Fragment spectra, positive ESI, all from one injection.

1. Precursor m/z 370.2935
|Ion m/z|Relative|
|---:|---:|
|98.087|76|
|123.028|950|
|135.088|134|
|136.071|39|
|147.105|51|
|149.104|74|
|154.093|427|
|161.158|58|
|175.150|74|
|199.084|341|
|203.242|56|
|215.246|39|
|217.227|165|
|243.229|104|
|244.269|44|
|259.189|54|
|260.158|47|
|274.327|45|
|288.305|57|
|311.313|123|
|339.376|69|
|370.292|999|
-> Tentative composition C21H40NO4+. This scan alone may not settle the call. Much of the strong signal is not assigned to this ion. Elutes at 13.4 min.

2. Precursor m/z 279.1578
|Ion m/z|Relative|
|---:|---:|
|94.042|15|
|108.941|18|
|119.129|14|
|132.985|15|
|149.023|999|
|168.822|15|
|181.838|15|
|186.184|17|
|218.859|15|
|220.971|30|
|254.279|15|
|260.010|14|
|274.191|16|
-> Likely formula C16H22O4 ([M+H]+, ion C16H23O4+). Elutes at 14.2 min.
Peaks: m/z 149.023 C8H5O3+
Possible structures for C16H22O4 [M+H]+ (probability): Diisobutyl phthalate, CC(C)COC(=O)c1ccccc1C(=O)OCC(C)C 0.09; Dibutyl phthalate, CCCCOC(=O)c1ccccc1C(=O)OCCCC 0.08; Octyl hydrogen phthalate, CCCCCCCCOC(=O)c1ccccc1C(=O)O 0.08; not listed 0.75

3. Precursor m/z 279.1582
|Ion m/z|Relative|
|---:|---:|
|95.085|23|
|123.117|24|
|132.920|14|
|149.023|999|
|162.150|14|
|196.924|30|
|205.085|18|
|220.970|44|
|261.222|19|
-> Likely formula C16H22O4 ([M+H]+, ion C16H23O4+). Elutes at 12.5 min.
Peaks: m/z 149.023 C8H5O3+
Possible structures for C16H22O4 [M+H]+ (probability): Dibutyl phthalate, CCCCOC(=O)c1ccccc1C(=O)OCCCC 0.30; Diisobutyl phthalate, CC(C)COC(=O)c1ccccc1C(=O)OCC(C)C 0.11; MEHP, CCCCC(CC)COC(=O)c1ccccc1C(=O)O 0.08; Octyl hydrogen phthalate, CCCCCCCCOC(=O)c1ccccc1C(=O)O 0.05; not listed 0.46

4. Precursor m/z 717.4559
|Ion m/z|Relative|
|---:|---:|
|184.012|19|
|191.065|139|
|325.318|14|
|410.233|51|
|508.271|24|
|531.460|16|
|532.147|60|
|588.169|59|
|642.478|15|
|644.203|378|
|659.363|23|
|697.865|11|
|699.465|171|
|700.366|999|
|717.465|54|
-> Tentative composition C42H61N4O6+. This scan alone may not settle the call. Much of the strong signal is not assigned to this ion. Elutes at 10.5 min.

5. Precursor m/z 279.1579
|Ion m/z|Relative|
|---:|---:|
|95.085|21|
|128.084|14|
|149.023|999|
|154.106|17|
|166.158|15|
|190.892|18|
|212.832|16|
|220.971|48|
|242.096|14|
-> Likely formula C16H22O4 ([M+H]+, ion C16H23O4+). Elutes at 13.4 min.
Peaks: m/z 149.023 C8H5O3+
Possible structures for C16H22O4 [M+H]+ (probability): Dibutyl phthalate, CCCCOC(=O)c1ccccc1C(=O)OCCCC 0.30; Diisobutyl phthalate, CC(C)COC(=O)c1ccccc1C(=O)OCC(C)C 0.11; MEHP, CCCCC(CC)COC(=O)c1ccccc1C(=O)O 0.08; Octyl hydrogen phthalate, CCCCCCCCOC(=O)c1ccccc1C(=O)O 0.05; not listed 0.46

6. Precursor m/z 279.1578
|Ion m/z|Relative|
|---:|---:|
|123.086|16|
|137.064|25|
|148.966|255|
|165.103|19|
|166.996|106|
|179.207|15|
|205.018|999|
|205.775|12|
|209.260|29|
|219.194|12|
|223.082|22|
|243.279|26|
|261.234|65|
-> The ion is C16H23O4+. This scan alone may not settle the call. Much of the strong signal is not assigned to this ion. Elutes at 11.6 min.

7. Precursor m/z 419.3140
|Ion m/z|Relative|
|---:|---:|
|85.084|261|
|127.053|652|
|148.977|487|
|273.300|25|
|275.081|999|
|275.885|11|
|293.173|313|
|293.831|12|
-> The ion is C26H43O4+. This scan alone may not settle the call. Much of the strong signal is not assigned to this ion. Elutes at 13.7 min.

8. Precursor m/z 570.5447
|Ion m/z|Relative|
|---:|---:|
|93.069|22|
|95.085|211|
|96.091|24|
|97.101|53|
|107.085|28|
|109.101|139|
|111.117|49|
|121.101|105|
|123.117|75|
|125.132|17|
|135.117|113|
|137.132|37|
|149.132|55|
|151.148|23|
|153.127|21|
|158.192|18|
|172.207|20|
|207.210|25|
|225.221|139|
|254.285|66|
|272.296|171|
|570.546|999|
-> Low-mass fragments fit 153.127 C10H17O+, 151.148 C11H19+, 149.132 C11H17+, 137.132 C10H17+, 135.117 C10H15+, 125.132 C9H17+, 123.117 C9H15+, 121.101 C9H13+, 111.117 C8H15+, 109.101 C8H13+, 107.085 C8H11+, 97.101 C7H13+, 95.085 C7H11+, 93.069 C7H9+. Formula: undetermined. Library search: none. Elutes at 15.5 min.

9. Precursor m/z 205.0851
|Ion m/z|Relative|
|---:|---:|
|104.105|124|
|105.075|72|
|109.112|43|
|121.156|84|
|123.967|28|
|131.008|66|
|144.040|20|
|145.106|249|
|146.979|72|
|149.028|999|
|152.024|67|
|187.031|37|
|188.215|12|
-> Tentative composition C12H13O3+. This scan alone may not settle the call. Much of the strong signal is not assigned to this ion. Elutes at 12.2 min.

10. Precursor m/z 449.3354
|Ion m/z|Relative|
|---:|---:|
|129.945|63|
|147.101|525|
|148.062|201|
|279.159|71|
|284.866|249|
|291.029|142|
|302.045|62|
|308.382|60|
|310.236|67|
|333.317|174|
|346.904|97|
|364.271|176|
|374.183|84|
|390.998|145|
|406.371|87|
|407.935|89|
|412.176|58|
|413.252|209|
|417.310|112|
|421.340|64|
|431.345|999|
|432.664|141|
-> Tentative composition C26H45N2O4+. This scan alone may not settle the call. Elutes at 11.6 min.

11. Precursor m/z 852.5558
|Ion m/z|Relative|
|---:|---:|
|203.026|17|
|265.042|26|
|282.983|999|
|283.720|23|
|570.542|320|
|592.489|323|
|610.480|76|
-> Tentative composition C43H83NO13P+. This ion alone may not settle the call. Elutes at 15.4 min.
Peaks: m/z 282.983 C7H8O10P+; m/z 570.542 C35H72NO4+; m/z 610.480 C32H69NO7P+

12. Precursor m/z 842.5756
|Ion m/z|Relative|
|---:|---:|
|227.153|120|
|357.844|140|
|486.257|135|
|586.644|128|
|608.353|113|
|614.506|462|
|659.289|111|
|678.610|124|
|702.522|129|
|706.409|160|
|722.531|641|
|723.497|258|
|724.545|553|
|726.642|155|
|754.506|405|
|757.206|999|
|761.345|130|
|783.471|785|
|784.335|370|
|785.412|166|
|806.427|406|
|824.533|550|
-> Tentative composition C50H76N5O6+. This ion alone may not settle the call. Elutes at 14.3 min.

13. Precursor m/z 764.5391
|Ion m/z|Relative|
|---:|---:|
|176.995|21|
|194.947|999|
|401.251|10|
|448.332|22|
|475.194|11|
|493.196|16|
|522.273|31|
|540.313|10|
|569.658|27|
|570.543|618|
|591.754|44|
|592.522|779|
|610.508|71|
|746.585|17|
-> Tentative composition C40H79NO10P+. This scan alone may not settle the call. Elutes at 15.8 min.
Peaks: m/z 570.543 C35H72NO4+

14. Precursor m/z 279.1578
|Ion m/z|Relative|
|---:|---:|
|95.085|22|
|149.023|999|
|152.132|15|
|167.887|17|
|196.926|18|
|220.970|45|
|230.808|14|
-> Likely formula C16H22O4 ([M+H]+, ion C16H23O4+). Class: Benzene and substituted derivatives. Elutes at 13.0 min.
Peaks: m/z 149.023 C8H5O3+
Possible structures for C16H22O4 [M+H]+ (probability): Dibutyl phthalate, CCCCOC(=O)c1ccccc1C(=O)OCCCC 0.30; Diisobutyl phthalate, CC(C)COC(=O)c1ccccc1C(=O)OCC(C)C 0.11; MEHP, CCCCC(CC)COC(=O)c1ccccc1C(=O)O 0.08; Octyl hydrogen phthalate, CCCCCCCCOC(=O)c1ccccc1C(=O)O 0.05; not listed 0.46

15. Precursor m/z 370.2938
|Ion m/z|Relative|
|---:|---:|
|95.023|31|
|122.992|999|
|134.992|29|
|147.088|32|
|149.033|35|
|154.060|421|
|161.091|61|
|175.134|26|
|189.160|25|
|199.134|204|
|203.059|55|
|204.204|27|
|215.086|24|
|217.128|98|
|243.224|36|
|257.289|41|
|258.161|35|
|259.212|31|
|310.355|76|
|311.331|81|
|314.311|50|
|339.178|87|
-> Tentative composition C21H40NO4+. This scan alone may not settle the call. Elutes at 11.2 min.

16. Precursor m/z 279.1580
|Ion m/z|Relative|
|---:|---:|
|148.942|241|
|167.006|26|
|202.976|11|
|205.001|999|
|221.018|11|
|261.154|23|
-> The ion is C16H23O4+. This scan alone may not settle the call. Much of the strong signal is not assigned to this ion. Elutes at 14.9 min.

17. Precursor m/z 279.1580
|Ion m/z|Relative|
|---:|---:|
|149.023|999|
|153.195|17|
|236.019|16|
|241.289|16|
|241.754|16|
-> Likely formula C16H22O4 ([M+H]+, ion C16H23O4+). Elutes at 15.4 min.
Peaks: m/z 149.023 C8H5O3+
Possible structures for C16H22O4 [M+H]+ (probability): Dibutyl phthalate, CCCCOC(=O)c1ccccc1C(=O)OCCCC 0.27; Diisobutyl phthalate, CC(C)COC(=O)c1ccccc1C(=O)OCC(C)C 0.07; Octyl hydrogen phthalate, CCCCCCCCOC(=O)c1ccccc1C(=O)O 0.06; not listed 0.60

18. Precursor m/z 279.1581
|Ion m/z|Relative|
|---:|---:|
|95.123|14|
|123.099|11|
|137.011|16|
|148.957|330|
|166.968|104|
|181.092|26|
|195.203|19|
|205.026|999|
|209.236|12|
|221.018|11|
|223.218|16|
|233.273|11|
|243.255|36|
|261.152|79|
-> The ion is C16H23O4+. This scan alone may not settle the call. Much of the strong signal is not assigned to this ion. Elutes at 11.1 min.

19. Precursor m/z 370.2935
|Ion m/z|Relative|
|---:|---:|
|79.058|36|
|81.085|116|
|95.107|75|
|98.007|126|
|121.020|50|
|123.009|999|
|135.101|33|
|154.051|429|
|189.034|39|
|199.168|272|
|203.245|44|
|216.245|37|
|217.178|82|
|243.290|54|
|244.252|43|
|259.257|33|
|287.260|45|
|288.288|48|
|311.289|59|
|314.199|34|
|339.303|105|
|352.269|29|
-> Tentative composition C21H40NO4+. Elutes at 15.0 min.

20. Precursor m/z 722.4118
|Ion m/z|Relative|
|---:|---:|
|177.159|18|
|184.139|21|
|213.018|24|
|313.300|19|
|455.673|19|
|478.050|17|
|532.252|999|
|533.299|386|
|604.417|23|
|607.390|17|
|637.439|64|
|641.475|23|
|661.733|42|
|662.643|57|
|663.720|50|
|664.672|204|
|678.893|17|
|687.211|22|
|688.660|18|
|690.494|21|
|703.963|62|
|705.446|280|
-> [M+Na]+ of C42H57N3O6; best candidate, uncertain: Antioxidant TH-1790, Cc1cc(C(C)(C)C)c(O)c(C)c1Cn1c(=O)n(Cc2c(C)cc(C(C)(C)C)c(O)c2C)c(=O)n(Cc2c(C)cc(C(C)(C)C)c(O)c2C)c1=O. This scan alone may not settle the call. Elutes at 10.6 min.
Peaks: m/z 532.252 C29H37N2NaO6+•
Possible structures for C42H57N3O6 [M+Na]+ (probability): Antioxidant TH-1790, Cc1cc(C(C)(C)C)c(O)c(C)c1Cn1c(=O)n(Cc2c(C)cc(C(C)(C)C)c(O)c2C)c(=O)n(Cc2c(C)cc(C(C)(C)C)c(O)c2C)c1=O 0.53; CCc1cc(Cn2c(=O)n(Cc3cc(CC)c(O)c(C(C)(C)C)c3)c(=O)n(Cc3cc(CC)c(O)c(C(C)(C)C)c3)c2=O)cc(C(C)(C)C)c1O 0.03; CC(C)c1cc(Cn2c(=O)n(Cc3cc(C(C)C)c(O)c(C(C)C)c3)c(=O)n(Cc3cc(C(C)C)c(O)c(C(C)C)c3)c2=O)cc(C(C)C)c1O 0.03; not listed 0.41

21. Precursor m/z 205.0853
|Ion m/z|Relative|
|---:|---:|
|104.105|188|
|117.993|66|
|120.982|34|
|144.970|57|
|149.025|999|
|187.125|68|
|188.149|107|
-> Tentative composition C12H13O3+. This scan alone may not settle the call. Much of the strong signal is not assigned to this ion. Elutes at 13.2 min.

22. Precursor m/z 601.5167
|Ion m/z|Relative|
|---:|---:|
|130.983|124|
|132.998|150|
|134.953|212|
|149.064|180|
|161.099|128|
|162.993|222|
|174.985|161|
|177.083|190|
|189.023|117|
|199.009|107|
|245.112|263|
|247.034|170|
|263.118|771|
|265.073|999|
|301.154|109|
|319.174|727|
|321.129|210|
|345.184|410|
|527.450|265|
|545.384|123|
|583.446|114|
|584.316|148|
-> Tentative composition C39H69O4+. This scan alone may not settle the call. Much of the strong signal is not assigned to this ion. Elutes at 15.3 min.

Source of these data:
Organism: Homo sapiens
Instrument: LTQ Velos ETD
Study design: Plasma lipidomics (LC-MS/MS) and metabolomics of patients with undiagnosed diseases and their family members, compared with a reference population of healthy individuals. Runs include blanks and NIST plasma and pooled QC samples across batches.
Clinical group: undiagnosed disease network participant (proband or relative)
Method: LC-MS/MS lipidomics, positive mode
Material: blood plasma
Study: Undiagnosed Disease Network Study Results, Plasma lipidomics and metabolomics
